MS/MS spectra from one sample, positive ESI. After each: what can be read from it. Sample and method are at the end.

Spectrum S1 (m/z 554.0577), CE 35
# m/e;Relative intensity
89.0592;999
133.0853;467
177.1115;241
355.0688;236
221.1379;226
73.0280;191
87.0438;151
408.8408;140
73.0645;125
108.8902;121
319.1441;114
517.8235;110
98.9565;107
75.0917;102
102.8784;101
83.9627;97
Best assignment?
Not annotated. The spectrum may be mixed. Retention time: 0.4 min.

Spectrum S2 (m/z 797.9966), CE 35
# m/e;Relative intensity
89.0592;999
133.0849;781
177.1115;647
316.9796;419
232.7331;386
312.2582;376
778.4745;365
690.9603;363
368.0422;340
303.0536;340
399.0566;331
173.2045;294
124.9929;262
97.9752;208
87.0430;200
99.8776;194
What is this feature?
Unknown. Retention time: 0.7 min.

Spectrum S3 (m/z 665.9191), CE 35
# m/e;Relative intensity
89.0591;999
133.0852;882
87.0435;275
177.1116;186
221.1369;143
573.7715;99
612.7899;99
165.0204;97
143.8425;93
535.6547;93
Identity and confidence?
Unknown. The spectrum may be mixed. Retention time: 0.6 min.

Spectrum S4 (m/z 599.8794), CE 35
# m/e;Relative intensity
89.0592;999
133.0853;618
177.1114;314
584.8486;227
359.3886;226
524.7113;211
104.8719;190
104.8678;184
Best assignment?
No annotation. The spectrum may be mixed. Retention time: 0.6 min.

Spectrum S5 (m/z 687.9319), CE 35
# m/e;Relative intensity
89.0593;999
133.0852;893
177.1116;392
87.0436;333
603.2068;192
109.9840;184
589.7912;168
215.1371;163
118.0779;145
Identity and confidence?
No confident match or formula. The spectrum may be mixed. Retention time: 0.4 min.

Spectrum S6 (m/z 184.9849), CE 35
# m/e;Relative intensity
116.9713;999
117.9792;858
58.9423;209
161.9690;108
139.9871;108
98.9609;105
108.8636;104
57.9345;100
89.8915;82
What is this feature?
Likely inorganic or metal-containing ion. Retention time: 0.6 min.

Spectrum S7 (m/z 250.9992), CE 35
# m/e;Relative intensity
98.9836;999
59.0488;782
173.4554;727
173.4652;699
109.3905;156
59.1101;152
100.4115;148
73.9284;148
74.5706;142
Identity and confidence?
Likely Bis-(1-chloro-2-propyl) phosphate, CC(CCl)OP(=O)(O)OC(C)CCl (C6H13Cl2O4P, [M+H]+). Some main peaks are unassigned, so the spectrum may be mixed. The spectrum may be mixed. Retention time: 0.5 min.

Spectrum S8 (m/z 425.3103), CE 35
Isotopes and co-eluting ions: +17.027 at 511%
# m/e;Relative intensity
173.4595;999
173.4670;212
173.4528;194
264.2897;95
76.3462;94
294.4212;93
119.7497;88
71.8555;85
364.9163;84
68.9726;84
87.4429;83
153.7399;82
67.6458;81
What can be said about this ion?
Tentative composition C21H45O8+. A better scan would help confirm this. Some main peaks are unassigned, so the spectrum may be mixed. Retention time: 0.4 min.

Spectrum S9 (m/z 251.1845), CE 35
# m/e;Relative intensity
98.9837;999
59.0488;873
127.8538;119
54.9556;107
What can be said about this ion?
Tentative composition C12H27O5+. A better scan would help confirm this. Some main peaks are unassigned, so the spectrum may be mixed. Retention time: 0.7 min.

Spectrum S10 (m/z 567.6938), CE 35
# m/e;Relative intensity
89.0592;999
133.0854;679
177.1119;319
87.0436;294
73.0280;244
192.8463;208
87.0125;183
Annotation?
No annotation. The spectrum may be mixed. Retention time: 0.7 min.

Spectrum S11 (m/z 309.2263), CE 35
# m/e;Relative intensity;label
59.0487;999;C3H7O+
242.8390;205;
101.0432;185;
67.0224;173;
170.0813;172;
64.0528;160;
Which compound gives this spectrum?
Tentatively PPG (5), CC(O)COC(C)COC(C)COC(C)COC(C)CO (C15H32O6, [M+H]+). Retention time: 0.4 min.
Structure candidates for C15H32O6 [M+H]+, most likely first: PPG (5), CC(O)COC(C)COC(C)COC(C)COC(C)CO (57%) | something else (43%)

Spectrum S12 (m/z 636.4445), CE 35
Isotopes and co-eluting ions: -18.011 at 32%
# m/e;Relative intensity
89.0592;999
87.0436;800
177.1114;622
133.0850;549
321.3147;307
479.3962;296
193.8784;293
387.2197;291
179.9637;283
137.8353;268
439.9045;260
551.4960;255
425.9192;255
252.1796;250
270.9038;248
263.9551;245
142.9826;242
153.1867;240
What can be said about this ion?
Tentative composition C36H62NO8+. A better scan would help confirm this. Retention time: 0.4 min.

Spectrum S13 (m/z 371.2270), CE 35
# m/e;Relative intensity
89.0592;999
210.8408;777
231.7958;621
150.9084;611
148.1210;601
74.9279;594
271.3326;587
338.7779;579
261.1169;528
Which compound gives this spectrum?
Tentative composition C16H35O9+. May be an in-source fragment. Some main peaks are unassigned, so the spectrum may be mixed. The spectrum may be mixed. Retention time: 0.5 min.

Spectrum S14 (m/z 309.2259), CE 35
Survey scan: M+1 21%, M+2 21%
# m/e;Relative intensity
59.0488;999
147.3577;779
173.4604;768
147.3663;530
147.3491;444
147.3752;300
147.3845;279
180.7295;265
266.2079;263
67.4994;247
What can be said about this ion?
Composition C15H33O6+; not identified further. A better scan would help confirm this. Some main peaks are unassigned, so the spectrum may be mixed. Retention time: 0.7 min.

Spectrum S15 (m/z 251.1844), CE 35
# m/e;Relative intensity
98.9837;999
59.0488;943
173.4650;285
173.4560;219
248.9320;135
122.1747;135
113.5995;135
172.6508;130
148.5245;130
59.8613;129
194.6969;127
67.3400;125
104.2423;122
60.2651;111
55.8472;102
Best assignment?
Tentative composition C12H27O5+. A better scan would help confirm this. Some main peaks are unassigned, so the spectrum may be mixed. The spectrum may be mixed. Retention time: 0.5 min.

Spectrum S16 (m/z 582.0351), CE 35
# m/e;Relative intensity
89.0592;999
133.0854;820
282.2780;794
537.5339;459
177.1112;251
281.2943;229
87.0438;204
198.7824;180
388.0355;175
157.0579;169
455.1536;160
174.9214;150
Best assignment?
Unknown. The spectrum may be mixed. Retention time: 0.6 min.

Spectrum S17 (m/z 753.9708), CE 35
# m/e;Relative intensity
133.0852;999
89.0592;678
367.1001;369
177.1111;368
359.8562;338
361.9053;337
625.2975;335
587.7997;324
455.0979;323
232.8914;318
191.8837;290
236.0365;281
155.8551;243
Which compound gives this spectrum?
No confident match or formula. The spectrum may be mixed. Retention time: 0.7 min.

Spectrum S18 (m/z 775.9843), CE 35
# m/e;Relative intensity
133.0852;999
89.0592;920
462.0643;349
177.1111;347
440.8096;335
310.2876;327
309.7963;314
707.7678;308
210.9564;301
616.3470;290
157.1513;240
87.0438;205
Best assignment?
Not annotated. The spectrum may be mixed. Retention time: 0.6 min.

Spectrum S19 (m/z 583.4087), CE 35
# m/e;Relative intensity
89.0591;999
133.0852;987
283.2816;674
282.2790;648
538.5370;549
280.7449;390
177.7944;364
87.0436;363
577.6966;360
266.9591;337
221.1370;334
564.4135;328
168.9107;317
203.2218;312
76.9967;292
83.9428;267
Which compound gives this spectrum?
Tentative composition C35H55N2O5+. Some main peaks are unassigned, so the spectrum may be mixed. The spectrum may be mixed. Retention time: 0.7 min.

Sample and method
Organism: Homo sapiens
Mass spectrometer: Obitrap ID-X Tribrid
Decomposition stage: Skeletonised
Material: tibial bone
Method: HILIC, positive ESI, metabolomics
Time: 872 days post-mortem
Clinical group: deceased body donor
Data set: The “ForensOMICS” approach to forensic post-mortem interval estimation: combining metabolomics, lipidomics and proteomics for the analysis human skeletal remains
